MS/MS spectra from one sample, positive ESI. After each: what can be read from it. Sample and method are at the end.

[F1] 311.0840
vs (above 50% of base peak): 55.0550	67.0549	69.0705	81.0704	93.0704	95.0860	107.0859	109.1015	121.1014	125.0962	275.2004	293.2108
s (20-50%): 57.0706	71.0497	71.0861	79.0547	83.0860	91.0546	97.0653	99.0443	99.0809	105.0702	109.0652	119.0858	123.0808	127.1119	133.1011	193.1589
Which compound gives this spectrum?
Fragments with one fitting formula: 95.0860 C7H11+, 93.0704 C7H9+, 81.0704 C6H9+. Retention time: 6.8 min.

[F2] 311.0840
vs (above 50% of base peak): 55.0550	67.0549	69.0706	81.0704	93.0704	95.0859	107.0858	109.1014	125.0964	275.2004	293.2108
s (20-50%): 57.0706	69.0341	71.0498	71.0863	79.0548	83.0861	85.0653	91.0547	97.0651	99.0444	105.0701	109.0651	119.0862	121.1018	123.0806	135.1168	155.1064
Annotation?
Fragments with one fitting formula: 95.0859 C7H11+, 81.0704 C6H9+, 67.0549 C5H7+. Retention time: 6.8 min.

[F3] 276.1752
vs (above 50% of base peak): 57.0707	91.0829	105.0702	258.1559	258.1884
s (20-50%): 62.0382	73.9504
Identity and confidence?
Main product ions: 105.0702 C8H9+, 57.0707 C4H9+. Best ion formula, uncertain: C20H22N+. Retention time: 6.8 min.

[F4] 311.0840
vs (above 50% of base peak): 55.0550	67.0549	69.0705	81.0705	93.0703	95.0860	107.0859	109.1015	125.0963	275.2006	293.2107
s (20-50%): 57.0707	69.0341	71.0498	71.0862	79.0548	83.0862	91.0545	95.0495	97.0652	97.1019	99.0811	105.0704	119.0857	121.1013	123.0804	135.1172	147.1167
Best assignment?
Fragments with one fitting formula: 107.0859 C8H11+, 95.0860 C7H11+, 81.0705 C6H9+. Retention time: 6.8 min.

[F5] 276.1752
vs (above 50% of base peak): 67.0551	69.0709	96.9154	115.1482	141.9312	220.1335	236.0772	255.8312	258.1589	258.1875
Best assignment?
The ion is C20H22N+. A better scan would help confirm this. Retention time: 6.8 min.

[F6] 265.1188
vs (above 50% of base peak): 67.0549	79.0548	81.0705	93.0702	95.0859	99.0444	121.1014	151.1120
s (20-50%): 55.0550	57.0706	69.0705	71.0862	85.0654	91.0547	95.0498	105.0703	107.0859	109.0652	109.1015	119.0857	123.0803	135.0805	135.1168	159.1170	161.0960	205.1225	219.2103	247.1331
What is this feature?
The ion is C13H17N2O4+. A better scan would help confirm this. Retention time: 6.8 min.

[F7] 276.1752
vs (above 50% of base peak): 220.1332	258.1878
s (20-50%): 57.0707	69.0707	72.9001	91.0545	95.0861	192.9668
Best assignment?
Best ion formula, uncertain: C20H22N+. A better scan would help confirm this. Retention time: 6.8 min.

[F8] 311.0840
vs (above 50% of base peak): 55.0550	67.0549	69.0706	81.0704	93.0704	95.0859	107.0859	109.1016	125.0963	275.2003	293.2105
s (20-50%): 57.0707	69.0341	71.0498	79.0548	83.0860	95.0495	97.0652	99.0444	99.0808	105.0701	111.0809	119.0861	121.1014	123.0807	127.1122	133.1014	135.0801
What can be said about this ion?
Fragments with one fitting formula: 107.0859 C8H11+, 95.0859 C7H11+, 81.0704 C6H9+. Candidate ion formulas, none certain: C18H16O3P+ 0.40; C19H16ClO2+ 0.36. Retention time: 6.8 min.

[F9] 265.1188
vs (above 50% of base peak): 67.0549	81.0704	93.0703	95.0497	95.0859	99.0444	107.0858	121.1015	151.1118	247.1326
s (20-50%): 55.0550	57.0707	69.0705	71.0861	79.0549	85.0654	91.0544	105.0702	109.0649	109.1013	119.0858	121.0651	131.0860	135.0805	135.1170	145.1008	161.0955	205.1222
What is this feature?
The ion is C13H17N2O4+. A better scan would help confirm this. Retention time: 6.9 min.

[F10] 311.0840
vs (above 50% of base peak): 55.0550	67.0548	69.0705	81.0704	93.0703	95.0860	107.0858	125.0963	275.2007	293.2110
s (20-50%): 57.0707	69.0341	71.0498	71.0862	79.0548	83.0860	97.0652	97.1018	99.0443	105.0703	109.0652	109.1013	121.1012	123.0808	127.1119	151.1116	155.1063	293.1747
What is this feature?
Fragments with one fitting formula: 95.0860 C7H11+, 93.0703 C7H9+, 81.0704 C6H9+. Retention time: 6.9 min.

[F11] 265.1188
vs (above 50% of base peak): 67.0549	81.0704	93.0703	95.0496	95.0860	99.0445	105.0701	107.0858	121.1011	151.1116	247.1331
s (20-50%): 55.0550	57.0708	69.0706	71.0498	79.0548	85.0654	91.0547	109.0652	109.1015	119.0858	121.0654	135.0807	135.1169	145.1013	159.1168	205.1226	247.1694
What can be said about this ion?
The ion is C13H17N2O4+. A better scan would help confirm this. Retention time: 6.9 min.

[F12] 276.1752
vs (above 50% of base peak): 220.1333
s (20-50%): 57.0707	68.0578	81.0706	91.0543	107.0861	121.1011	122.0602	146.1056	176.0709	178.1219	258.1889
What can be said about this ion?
Best ion formula, uncertain: C20H22N+. A better scan would help confirm this. Retention time: 6.9 min.

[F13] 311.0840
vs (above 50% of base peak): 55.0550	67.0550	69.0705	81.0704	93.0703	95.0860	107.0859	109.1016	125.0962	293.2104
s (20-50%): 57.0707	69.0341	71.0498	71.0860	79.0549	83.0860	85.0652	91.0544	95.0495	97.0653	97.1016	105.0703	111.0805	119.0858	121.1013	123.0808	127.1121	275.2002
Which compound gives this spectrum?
Fragments with one fitting formula: 107.0859 C8H11+, 95.0860 C7H11+, 81.0704 C6H9+. Retention time: 6.9 min.

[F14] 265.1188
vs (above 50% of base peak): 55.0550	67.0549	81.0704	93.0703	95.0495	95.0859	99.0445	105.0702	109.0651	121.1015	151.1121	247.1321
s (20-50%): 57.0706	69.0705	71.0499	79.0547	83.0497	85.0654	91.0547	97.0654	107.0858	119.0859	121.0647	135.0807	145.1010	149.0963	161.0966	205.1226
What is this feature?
The ion is C13H17N2O4+. A better scan would help confirm this. Retention time: 6.9 min.

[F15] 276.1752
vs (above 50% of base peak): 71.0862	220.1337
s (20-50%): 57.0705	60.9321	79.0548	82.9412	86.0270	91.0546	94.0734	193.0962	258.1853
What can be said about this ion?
Best ion formula, uncertain: C20H22N+. A better scan would help confirm this. Retention time: 6.9 min.

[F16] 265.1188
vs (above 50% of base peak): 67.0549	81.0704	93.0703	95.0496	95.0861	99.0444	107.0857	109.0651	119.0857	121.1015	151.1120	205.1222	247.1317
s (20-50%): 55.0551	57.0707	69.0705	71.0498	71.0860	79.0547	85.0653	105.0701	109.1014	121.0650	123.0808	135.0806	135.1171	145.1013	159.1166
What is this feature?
The ion is C13H17N2O4+. A better scan would help confirm this. Retention time: 6.9 min.

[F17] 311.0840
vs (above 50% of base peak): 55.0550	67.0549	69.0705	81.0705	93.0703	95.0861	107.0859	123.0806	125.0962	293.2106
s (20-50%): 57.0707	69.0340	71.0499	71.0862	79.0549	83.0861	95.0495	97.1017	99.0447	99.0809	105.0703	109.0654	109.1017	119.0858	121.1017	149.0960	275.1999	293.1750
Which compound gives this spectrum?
Fragments with one fitting formula: 95.0861 C7H11+, 93.0703 C7H9+, 81.0705 C6H9+. Retention time: 6.9 min.

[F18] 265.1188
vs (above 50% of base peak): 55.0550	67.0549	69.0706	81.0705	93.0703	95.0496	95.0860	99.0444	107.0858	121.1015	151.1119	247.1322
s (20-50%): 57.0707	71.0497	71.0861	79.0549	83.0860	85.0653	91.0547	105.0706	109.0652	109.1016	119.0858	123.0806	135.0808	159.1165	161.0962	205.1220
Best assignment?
The ion is C13H17N2O4+. A better scan would help confirm this. Retention time: 6.9 min.

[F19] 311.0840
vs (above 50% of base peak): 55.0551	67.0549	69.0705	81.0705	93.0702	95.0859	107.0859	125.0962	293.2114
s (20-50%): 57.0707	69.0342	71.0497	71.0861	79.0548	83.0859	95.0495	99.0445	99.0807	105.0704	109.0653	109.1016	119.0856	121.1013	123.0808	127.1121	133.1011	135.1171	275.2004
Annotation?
Fragments with one fitting formula: 107.0859 C8H11+, 95.0859 C7H11+, 81.0705 C6H9+. Retention time: 6.9 min.

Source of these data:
Source given for the study: chemicals
Instrument: Q Exactive Plus
Study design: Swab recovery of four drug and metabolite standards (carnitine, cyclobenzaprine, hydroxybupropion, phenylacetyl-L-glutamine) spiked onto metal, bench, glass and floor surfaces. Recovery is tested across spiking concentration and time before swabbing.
Sample: dose: 0.1 uM; material: hydroxybupropion; setting: Metal surface; time: 40320 min
Title: Swabbing Project Massive Documents data
Keywords: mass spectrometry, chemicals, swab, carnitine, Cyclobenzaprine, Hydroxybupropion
